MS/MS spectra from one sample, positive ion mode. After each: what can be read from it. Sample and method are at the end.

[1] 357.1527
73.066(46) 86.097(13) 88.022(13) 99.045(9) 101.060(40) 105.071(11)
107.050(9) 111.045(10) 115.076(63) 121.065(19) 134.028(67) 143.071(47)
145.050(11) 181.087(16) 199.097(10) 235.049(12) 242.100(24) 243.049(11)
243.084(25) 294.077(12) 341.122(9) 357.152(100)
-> By mass alone: 107.050 C7H7O+, 105.071 C8H9+, 101.060 C5H9O2+, 86.097 C5H12N+, 73.066 C4H9O+. Commonly read as 86.097 (leucine or isoleucine immonium), though other structures fit. No confident formula. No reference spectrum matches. Elutes at 5.0 min.

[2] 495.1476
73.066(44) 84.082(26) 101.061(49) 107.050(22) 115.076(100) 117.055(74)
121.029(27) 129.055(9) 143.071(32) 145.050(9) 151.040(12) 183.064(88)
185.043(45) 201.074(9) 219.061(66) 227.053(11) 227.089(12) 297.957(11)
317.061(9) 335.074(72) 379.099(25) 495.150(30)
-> By mass alone: 117.055 C5H9O3+, 101.061 C5H9O2+, 84.082 C5H10N+, 73.066 C4H9O+. Commonly read as 84.082 (lysine or pipecolate immonium), though other structures fit. No confident formula. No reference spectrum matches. Elutes at 5.1 min.

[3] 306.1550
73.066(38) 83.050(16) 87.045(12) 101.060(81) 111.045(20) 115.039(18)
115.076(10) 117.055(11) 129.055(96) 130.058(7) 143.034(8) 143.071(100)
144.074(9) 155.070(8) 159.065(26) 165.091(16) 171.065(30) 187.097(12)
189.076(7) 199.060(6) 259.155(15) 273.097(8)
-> Tentative composition C13H24NO7+. (p = 0.59). Elutes at 5.0 min.

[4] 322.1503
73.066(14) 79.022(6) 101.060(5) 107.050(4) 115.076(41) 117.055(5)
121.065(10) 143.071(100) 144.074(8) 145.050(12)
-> Tentative composition C13H24NO8+. (p = 0.55). Elutes at 5.3 min.

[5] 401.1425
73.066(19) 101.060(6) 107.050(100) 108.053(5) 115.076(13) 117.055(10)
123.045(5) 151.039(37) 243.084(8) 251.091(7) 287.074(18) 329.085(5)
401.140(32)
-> By mass alone: 117.055 C5H9O3+, 101.060 C5H9O2+, 73.066 C4H9O+. Candidate ion formulas, none certain: C22H25O5S+ 0.19; C16H26NaO10+ 0.18. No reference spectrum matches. Elutes at 5.0 min.

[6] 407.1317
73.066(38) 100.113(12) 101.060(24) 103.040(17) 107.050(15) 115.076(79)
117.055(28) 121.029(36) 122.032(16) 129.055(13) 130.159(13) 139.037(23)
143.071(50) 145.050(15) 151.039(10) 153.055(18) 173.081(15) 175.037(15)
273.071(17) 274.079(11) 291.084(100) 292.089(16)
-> By mass alone: 130.159 C8H20N+, 117.055 C5H9O3+, 103.040 C4H7O3+, 101.060 C5H9O2+, 73.066 C4H9O+. No confident formula. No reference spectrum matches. Elutes at 5.0 min.

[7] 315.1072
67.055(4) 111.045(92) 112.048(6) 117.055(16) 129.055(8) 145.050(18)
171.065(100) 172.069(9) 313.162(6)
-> Tentative composition C14H19O8+. (p = 0.59). Elutes at 5.1 min.

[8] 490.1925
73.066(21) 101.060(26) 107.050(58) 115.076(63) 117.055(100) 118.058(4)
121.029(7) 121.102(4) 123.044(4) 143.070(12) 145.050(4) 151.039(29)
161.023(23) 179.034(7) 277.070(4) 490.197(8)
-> By mass alone: 117.055 C5H9O3+, 73.066 C4H9O+. Candidate ion formulas, none certain: C21H32NO12+ 0.70. If right, neutral C21H28O12, [M+NH4]+. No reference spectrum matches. Elutes at 5.2 min.

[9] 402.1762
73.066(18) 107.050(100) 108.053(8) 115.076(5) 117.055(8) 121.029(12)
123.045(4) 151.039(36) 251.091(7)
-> Tentative composition C16H29NNaO9+. Another ion of the same compound would help confirm this. (p = 0.59). Elutes at 5.0 min.

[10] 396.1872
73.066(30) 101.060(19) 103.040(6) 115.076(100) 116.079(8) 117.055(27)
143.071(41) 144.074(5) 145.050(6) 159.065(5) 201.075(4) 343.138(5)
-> Tentative composition C16H30NO10+. (p = 0.66). Elutes at 5.3 min.

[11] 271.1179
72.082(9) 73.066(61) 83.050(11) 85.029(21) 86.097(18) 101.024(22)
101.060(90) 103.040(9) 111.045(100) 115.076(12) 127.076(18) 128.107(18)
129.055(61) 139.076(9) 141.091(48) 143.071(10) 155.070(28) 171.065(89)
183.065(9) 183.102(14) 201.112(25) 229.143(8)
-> By mass alone: 101.060 C5H9O2+, 101.024 C4H5O3+, 86.097 C5H12N+, 85.029 C4H5O2+, 73.066 C4H9O+. Commonly read as 86.097 (leucine or isoleucine immonium), though other structures fit. No confident formula. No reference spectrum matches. Elutes at 5.2 min.

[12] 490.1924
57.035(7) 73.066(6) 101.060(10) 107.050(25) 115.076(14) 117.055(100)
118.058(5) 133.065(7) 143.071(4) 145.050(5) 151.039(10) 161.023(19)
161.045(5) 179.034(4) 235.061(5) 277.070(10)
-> C21H32NO12+; most likely C21H28O12 as [M+NH4]+. No structure assigned. Another ion of the same compound would help confirm this. (p = 0.72). Elutes at 5.0 min.

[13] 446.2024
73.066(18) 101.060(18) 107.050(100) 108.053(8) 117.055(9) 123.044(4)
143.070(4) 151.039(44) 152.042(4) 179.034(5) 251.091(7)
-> Candidate ion formulas, none certain: C20H32NO10+ 0.64. If right, neutral C20H28O10, [M+NH4]+. If C20H32NO10+: peaks explained: 151.039 C8H7O3+, 107.050 C7H7O+, 101.060 C5H9O2+, 73.066 C4H9O+. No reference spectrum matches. Elutes at 5.2 min.

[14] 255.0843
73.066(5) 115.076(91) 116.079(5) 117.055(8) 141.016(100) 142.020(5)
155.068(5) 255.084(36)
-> Fragment formulas: 155.068 C6H12NaO3+, 141.016 C4H6NaO4+, 117.055 C5H9O3+, 115.076 C6H11O2+, 73.066 C4H9O+. Tentative composition C10H16NaO6+. (p = 0.61). Elutes at 5.3 min.
Chance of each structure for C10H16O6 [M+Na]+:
6-(3-carboxypropanoyloxy)hexanoic acid, O=C(O)CCCCCOC(=O)CCC(=O)O 22%
not listed 78%

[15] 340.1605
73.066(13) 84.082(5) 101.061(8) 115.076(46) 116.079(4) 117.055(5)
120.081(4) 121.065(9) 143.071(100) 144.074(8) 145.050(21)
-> Candidate ion formulas, none certain: C13H26NO9+ 0.67. If right, neutral C13H22O9, [M+NH4]+. If C13H26NO9+: fragments: 145.050 C6H9O4+, 121.065 C8H9O+, 117.055 C5H9O3+, 115.076 C6H11O2+, 101.061 C5H9O2+, 73.066 C4H9O+. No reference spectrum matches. Elutes at 5.0 min.

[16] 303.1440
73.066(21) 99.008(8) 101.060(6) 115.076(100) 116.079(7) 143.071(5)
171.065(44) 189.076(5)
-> Candidate ion formulas, none certain: C14H23O7+ 0.89; C15H19N4O3+ 0.10. If right, neutral C14H22O7, [M+H]+. If C14H23O7+: peaks explained: 171.065 C8H11O4+, 115.076 C6H11O2+, 99.008 C4H3O3+, 73.066 C4H9O+. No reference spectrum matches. Elutes at 5.3 min.

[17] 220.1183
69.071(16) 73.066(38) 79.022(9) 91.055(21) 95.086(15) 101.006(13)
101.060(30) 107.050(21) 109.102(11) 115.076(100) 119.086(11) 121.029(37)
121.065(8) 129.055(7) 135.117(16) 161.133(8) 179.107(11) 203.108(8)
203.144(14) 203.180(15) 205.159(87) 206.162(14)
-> By mass alone: 101.060 C5H9O2+, 95.086 C7H11+, 91.055 C7H7+, 73.066 C4H9O+, 69.071 C5H9+. Commonly read as 91.055 (benzyl or tropylium), though other structures fit. No confident formula. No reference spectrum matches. Elutes at 5.0 min.

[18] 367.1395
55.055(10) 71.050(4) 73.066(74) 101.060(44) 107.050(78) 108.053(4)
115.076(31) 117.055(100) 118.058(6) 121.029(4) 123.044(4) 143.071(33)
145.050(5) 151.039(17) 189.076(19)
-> Candidate ion formulas, none certain: C18H23O8+ 0.69; C19H19N4O4+ 0.25. If right, neutral C18H22O8, [M+H]+. If C18H23O8+: main product ions: 117.055 C5H9O3+, 107.050 C7H7O+, 73.066 C4H9O+. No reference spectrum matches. Elutes at 5.0 min.

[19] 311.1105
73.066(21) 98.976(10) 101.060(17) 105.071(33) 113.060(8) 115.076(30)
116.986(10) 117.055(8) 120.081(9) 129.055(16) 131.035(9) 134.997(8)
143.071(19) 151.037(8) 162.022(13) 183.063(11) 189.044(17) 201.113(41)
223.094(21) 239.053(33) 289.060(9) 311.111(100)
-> By mass alone: 120.081 C8H10N+, 117.055 C5H9O3+, 105.071 C8H9+, 101.060 C5H9O2+, 73.066 C4H9O+. Commonly read as 120.081 (phenylalanine immonium), though other structures fit. No confident formula. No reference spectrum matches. Elutes at 5.3 min.

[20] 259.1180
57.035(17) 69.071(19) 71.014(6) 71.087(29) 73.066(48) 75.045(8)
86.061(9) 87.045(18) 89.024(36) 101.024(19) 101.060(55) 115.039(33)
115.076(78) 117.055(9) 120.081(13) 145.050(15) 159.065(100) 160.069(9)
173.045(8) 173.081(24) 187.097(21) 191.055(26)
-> Mass differences fit C5H8 to 191.055. By mass alone: 115.039 C5H7O3+, 101.060 C5H9O2+, 89.024 C3H5O3+, 73.066 C4H9O+, 71.087 C5H11+. Candidate ion formulas, none certain: C12H19O6+ 0.79. If right, neutral C12H18O6, [M+H]+. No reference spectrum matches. Elutes at 5.0 min.

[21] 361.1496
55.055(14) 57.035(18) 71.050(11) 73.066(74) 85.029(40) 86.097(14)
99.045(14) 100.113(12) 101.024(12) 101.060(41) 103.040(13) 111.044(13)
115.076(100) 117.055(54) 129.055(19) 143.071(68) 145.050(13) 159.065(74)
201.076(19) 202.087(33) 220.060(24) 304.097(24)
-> By mass alone: 117.055 C5H9O3+, 101.060 C5H9O2+, 85.029 C4H5O2+, 73.066 C4H9O+, 57.035 C3H5O+. Candidate ion formulas, none certain: C17H21N4O5+ 0.08. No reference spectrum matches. Elutes at 5.0 min.

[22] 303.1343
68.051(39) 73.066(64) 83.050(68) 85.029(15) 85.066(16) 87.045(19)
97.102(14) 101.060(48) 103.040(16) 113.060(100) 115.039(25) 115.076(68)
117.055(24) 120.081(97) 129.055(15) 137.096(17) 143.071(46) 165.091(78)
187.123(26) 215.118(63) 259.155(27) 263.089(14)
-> C16H19N2O4+; most likely C16H18N2O4 as [M+H]+. No structure assigned. Class: Carboxylic acids and derivatives. This scan alone may not settle the call. (p = 0.84). Elutes at 5.0 min.

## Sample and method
Organism: Fusarium fujikuroi
Instrument: Q Exactive
Treatment: conditioned medium of R. solanacearum ΔrmyA mutant (no ralsolamycin)
Medium: high-nitrogen ICI medium (60 mM NH4NO3)
Material: culture extract
Study: Fusarium
